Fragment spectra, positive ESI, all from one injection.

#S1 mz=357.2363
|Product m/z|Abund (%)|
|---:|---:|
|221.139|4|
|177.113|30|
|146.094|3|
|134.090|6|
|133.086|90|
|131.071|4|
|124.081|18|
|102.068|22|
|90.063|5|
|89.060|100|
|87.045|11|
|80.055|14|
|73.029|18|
Low-mass fragments fit 89.060 C4H9O2+, 87.045 C4H7O2+, 73.029 C3H5O2+. Commonly read as 89.060 (polyethylene glycol unit), though other structures fit. Observed at 214 s.

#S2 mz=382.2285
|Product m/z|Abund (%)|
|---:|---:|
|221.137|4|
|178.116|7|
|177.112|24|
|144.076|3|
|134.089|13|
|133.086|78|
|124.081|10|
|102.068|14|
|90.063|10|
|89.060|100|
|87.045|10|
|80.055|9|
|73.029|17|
Low-mass fragments fit 89.060 C4H9O2+, 87.045 C4H7O2+, 73.029 C3H5O2+. Commonly read as 89.060 (polyethylene glycol unit), though other structures fit. Observed at 218 s.

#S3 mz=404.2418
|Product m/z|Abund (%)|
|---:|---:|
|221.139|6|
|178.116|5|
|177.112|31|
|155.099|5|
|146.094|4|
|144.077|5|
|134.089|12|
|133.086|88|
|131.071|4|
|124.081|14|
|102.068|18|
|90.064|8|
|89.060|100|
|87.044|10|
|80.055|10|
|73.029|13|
Low-mass fragments fit 89.060 C4H9O2+, 87.044 C4H7O2+, 73.029 C3H5O2+. Commonly read as 89.060 (polyethylene glycol unit), though other structures fit. Candidate ion formulas, none certain: C23H34NO5+, score 0.26. Observed at 221 s.

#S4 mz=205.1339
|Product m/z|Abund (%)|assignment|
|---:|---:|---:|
|149.116|8||
|148.112|59|C10H14N+ (C2H3NO lost)|
|134.092|10||
|133.089|100||
|132.081|13|C9H10N+ (C3H7NO lost)|
Likely formula C12H16N2O ([M+H]+, ion C12H17N2O+). Observed at 223 s.

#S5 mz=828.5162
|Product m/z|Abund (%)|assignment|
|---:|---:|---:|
|828.515|38|C36H78NO19+ precursor|
|812.492|11||
|811.489|26|C36H75O19+ (NH3 lost)|
|397.244|3||
|353.217|4||
|309.192|5|C14H29O7+|
|265.164|7|C12H25O6+|
|221.139|12||
|219.123|4||
|178.115|5||
|177.112|49||
|175.097|9||
|134.090|7||
|133.086|100||
|131.071|8||
|89.060|43|C4H9O2+|
|87.044|8|C4H7O2+|
[M+NH4]+ of C36H74O19; best candidate, uncertain: OCCOCCOCCOCCOCCOCCOCCOCCOCCOCCOCCOCCOCCOCCOCCOCCOCCOCCO. Likely class: Organooxygen compounds. Observed at 224 s.
Candidates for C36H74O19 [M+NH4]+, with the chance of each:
  OCCOCCOCCOCCOCCOCCOCCOCCOCCOCCOCCOCCOCCOCCOCCOCCOCCOCCO 66%
  something else 34%

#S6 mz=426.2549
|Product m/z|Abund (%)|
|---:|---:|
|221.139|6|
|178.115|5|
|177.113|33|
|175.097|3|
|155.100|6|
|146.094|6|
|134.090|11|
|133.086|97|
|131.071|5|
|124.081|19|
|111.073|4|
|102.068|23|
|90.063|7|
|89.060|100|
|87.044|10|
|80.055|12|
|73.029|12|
Low-mass fragments fit 89.060 C4H9O2+, 87.044 C4H7O2+, 73.029 C3H5O2+. Commonly read as 89.060 (polyethylene glycol unit), though other structures fit. Observed at 225 s.

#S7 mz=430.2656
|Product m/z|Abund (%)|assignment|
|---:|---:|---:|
|428.232|6||
|178.117|3||
|177.113|20||
|175.098|5||
|155.099|8||
|146.093|6||
|134.089|8||
|133.086|88||
|124.081|17||
|107.070|6|C4H11O3+|
|103.041|5|C4H7O3+|
|102.068|33||
|90.064|4||
|89.060|100|C4H9O2+|
|87.045|22|C4H7O2+|
|80.055|18||
|73.029|20|C3H5O2+|
|71.051|4||
Likely formula C18H36O10 ([M+NH4]+, ion C18H40NO10+). Observed at 227 s.
Candidates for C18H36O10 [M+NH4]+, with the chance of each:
  COC(=O)CCOCCOCCOCCOCCOCCOCCOCCO 13%
  O=CCOCCOCCOCCOCCOCCOCCOCCOCCO (in silico) 5%
  something else 82%

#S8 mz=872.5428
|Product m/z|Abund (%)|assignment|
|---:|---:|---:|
|872.542|42|C38H82NO20+ precursor|
|857.525|5||
|856.518|10||
|855.517|23|C38H79O20+ (NH3 lost)|
|353.217|4||
|309.192|6|C14H29O7+|
|265.165|7|C12H25O6+|
|221.138|13||
|219.123|5|C10H19O5+|
|178.115|4||
|177.112|48||
|175.097|10||
|134.090|6||
|133.086|100||
|131.071|10||
|117.092|3||
|89.060|45|C4H9O2+|
|87.044|7|C4H7O2+|
[M+NH4]+ of C38H78O20; best candidate, uncertain: OCCOCCOCCOCCOCCOCCOCCOCCOCCOCCOCCOCCOCCOCCOCCOCCOCCOCCOCCO. Likely class: Organooxygen compounds. Observed at 228 s.
Candidates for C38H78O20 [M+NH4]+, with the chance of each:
  OCCOCCOCCOCCOCCOCCOCCOCCOCCOCCOCCOCCOCCOCCOCCOCCOCCOCCOCCO 70%
  something else 30%

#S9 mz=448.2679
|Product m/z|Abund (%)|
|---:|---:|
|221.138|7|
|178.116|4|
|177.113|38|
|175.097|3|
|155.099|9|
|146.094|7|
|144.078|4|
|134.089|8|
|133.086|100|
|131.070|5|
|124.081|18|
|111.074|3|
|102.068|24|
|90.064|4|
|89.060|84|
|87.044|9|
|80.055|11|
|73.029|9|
Low-mass fragments fit 89.060 C4H9O2+, 87.044 C4H7O2+, 73.029 C3H5O2+. Commonly read as 89.060 (polyethylene glycol unit), though other structures fit. Observed at 228 s.

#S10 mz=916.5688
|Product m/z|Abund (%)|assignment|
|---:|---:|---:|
|916.568|47|C40H86NO21+ precursor|
|900.546|10||
|899.540|21|C40H83O21+ (NH3 lost)|
|397.248|3||
|353.217|4||
|309.191|6|C14H29O7+|
|265.164|5|C12H25O6+|
|221.139|10||
|219.123|6|C10H19O5+|
|178.116|6||
|177.112|55||
|175.096|11||
|134.090|7||
|133.086|100||
|131.069|7||
|89.060|46|C4H9O2+|
|87.044|8|C4H7O2+|
Ion formula probably C40H86NO21+. Likely class: Organooxygen compounds. Observed at 231 s.
Candidates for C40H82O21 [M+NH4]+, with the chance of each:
  OCCOCCOCCOCCOCCOCCOCCOCCOCCOCCOCCOCCOCCOCCOCCOCCOCCOCCOCCOCCO 47%
  something else 53%

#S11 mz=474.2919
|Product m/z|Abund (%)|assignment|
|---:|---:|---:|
|472.761|12||
|472.258|22||
|177.112|25||
|155.101|6||
|146.095|9||
|142.092|3||
|134.090|4||
|133.086|100||
|131.069|5||
|124.081|19||
|111.072|7||
|103.039|4||
|102.068|31||
|89.060|86|C4H9O2+|
|87.045|10|C4H7O2+|
|80.055|16||
|73.029|12|C3H5O2+|
Ion formula probably C20H44NO11+. Observed at 232 s.

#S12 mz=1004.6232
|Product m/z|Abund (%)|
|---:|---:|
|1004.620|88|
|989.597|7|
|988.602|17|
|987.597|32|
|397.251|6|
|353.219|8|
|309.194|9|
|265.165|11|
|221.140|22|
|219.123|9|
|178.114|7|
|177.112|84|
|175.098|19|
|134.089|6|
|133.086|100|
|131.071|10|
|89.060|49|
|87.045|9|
Neutral losses: NH3 to 987.597. Low-mass fragments fit 89.060 C4H9O2+, 87.045 C4H7O2+. Commonly read as 89.060 (polyethylene glycol unit), though other structures fit. Observed at 237 s.

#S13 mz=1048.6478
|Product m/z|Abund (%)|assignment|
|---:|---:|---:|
|1048.648|64|C46H98NO24+ precursor|
|1033.634|5||
|1032.629|12||
|1031.621|19|C46H95O24+ (NH3 lost)|
|397.245|5|C18H37O9+|
|353.219|4||
|309.191|6|C14H29O7+|
|265.164|9|C12H25O6+|
|221.139|12||
|219.123|7|C10H19O5+|
|178.115|6||
|177.113|52||
|175.097|13||
|134.089|6||
|133.086|100||
|131.070|15||
|89.061|36|C4H9O2+|
|87.045|12|C4H7O2+|
[M+NH4]+ of C46H94O24; best candidate, uncertain: OCCOCCOCCOCCOCCOCCOCCOCCOCCOCCOCCOCCOCCOCCOCCOCCOCCOCCOCCOCCOCCOCCOCCO. Observed at 239 s.
Candidates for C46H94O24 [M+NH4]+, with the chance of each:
  OCCOCCOCCOCCOCCOCCOCCOCCOCCOCCOCCOCCOCCOCCOCCOCCOCCOCCOCCOCCOCCOCCOCCO 60%
  something else 40%

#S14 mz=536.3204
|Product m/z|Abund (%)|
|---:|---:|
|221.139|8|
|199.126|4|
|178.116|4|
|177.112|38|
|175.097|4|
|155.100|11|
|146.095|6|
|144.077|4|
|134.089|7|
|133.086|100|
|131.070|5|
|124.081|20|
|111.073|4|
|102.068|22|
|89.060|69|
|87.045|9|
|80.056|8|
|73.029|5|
Low-mass fragments fit 89.060 C4H9O2+, 87.045 C4H7O2+, 73.029 C3H5O2+. Commonly read as 89.060 (polyethylene glycol unit), though other structures fit. Observed at 240 s.

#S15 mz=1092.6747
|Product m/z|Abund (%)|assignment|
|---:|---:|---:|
|1092.673|59|C48H102NO25+ precursor|
|1076.647|8||
|1075.646|18|C48H99O25+ (NH3 lost)|
|441.263|4||
|309.193|5|C14H29O7+|
|265.168|5||
|221.138|16||
|178.114|5||
|177.113|58||
|175.098|13||
|159.102|4|C8H15O3+|
|157.086|6|C8H13O3+|
|134.089|5||
|133.086|100||
|131.071|10||
|117.091|5|C6H13O2+|
|89.060|39|C4H9O2+|
|87.045|14|C4H7O2+|
Likely formula C48H98O25 ([M+NH4]+, ion C48H102NO25+). Observed at 241 s.
Candidates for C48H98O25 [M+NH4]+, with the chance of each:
  OCCOCCOCCOCCOCCOCCOCCOCCOCCOCCOCCOCCOCCOCCOCCOCCOCCOCCOCCOCCOCCOCCOCCOCCO 22%
  something else 78%

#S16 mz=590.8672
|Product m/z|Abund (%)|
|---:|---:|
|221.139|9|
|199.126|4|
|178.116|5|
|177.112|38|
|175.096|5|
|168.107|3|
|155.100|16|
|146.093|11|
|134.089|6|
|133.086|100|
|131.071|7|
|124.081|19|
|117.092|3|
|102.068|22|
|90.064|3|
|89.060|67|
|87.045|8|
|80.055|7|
Low-mass fragments fit 89.060 C4H9O2+, 87.045 C4H7O2+. Commonly read as 89.060 (polyethylene glycol unit), though other structures fit. Observed at 245 s.

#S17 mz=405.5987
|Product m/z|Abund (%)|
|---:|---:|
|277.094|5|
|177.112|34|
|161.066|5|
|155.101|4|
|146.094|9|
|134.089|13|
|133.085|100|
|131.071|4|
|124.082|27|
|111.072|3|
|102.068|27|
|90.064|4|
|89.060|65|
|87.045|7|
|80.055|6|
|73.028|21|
Low-mass fragments fit 89.060 C4H9O2+, 87.045 C4H7O2+, 73.028 C3H5O2+. Commonly read as 89.060 (polyethylene glycol unit), though other structures fit. Observed at 246 s.

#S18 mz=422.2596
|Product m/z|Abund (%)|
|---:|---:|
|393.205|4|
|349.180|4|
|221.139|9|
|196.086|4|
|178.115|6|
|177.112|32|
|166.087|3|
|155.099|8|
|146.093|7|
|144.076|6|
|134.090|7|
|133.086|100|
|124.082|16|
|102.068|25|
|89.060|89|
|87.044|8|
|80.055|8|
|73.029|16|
Low-mass fragments fit 144.076 C5H10N3O2+, 89.060 C4H9O2+, 87.044 C4H7O2+, 73.029 C3H5O2+. Commonly read as 89.060 (polyethylene glycol unit), though other structures fit. Observed at 248 s.

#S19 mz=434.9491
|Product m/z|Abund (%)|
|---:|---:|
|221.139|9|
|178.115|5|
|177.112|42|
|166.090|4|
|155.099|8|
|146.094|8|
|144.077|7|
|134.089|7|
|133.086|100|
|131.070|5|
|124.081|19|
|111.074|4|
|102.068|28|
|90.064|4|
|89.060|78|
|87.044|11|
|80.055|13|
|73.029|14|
Low-mass fragments fit 89.060 C4H9O2+, 87.044 C4H7O2+, 73.029 C3H5O2+. Commonly read as 89.060 (polyethylene glycol unit), though other structures fit. Observed at 248 s.

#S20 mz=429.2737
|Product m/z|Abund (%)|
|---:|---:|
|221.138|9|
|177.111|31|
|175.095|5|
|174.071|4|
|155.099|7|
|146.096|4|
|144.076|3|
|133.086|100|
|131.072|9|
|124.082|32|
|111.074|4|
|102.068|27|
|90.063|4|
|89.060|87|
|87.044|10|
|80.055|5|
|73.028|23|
Low-mass fragments fit 89.060 C4H9O2+, 87.044 C4H7O2+, 73.028 C3H5O2+. Commonly read as 89.060 (polyethylene glycol unit), though other structures fit. Observed at 249 s.

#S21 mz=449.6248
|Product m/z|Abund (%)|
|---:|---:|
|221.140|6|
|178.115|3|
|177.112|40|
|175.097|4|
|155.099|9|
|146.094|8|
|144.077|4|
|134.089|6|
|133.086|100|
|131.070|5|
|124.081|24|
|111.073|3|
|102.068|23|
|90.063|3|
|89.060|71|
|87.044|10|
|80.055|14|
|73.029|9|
Low-mass fragments fit 89.060 C4H9O2+, 87.044 C4H7O2+, 73.029 C3H5O2+. Commonly read as 89.060 (polyethylene glycol unit), though other structures fit. Observed at 250 s.

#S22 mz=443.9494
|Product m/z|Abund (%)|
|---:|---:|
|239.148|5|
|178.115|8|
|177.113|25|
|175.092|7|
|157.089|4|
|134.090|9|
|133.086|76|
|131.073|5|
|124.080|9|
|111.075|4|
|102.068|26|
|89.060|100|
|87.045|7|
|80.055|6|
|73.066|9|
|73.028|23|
Low-mass fragments fit 89.060 C4H9O2+, 87.045 C4H7O2+, 73.028 C3H5O2+. Commonly read as 89.060 (polyethylene glycol unit), though other structures fit. Observed at 252 s.

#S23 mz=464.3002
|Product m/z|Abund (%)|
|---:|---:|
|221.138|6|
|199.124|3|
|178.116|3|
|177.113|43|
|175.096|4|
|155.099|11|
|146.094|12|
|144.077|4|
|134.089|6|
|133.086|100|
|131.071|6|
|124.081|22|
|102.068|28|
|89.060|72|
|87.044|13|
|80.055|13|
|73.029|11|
Low-mass fragments fit 89.060 C4H9O2+, 87.044 C4H7O2+, 73.029 C3H5O2+. Commonly read as 89.060 (polyethylene glycol unit), though other structures fit. Observed at 252 s.

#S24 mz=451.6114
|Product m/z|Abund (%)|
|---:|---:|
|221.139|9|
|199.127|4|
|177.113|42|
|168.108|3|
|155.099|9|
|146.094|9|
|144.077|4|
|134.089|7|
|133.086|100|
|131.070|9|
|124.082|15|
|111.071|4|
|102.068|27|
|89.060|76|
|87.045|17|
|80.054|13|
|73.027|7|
Low-mass fragments fit 89.060 C4H9O2+, 87.045 C4H7O2+, 73.027 C3H5O2+. Commonly read as 89.060 (polyethylene glycol unit), though other structures fit. Observed at 252 s.

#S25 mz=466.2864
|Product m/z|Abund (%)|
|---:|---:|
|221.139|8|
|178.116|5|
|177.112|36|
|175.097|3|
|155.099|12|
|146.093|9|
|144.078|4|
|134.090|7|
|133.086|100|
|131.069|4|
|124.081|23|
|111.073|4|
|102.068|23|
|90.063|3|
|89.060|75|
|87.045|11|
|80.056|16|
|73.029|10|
Low-mass fragments fit 89.060 C4H9O2+, 87.045 C4H7O2+, 73.029 C3H5O2+. Commonly read as 89.060 (polyethylene glycol unit), though other structures fit. Observed at 253 s.

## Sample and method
Instrument: maXis
Sample metadata: run type: blank; method: C18 RP-UHPLC, Bruker maXis Impact
Project: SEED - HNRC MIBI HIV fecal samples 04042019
Keywords: CMI, SEED, HIV, fecal, Human
Accession: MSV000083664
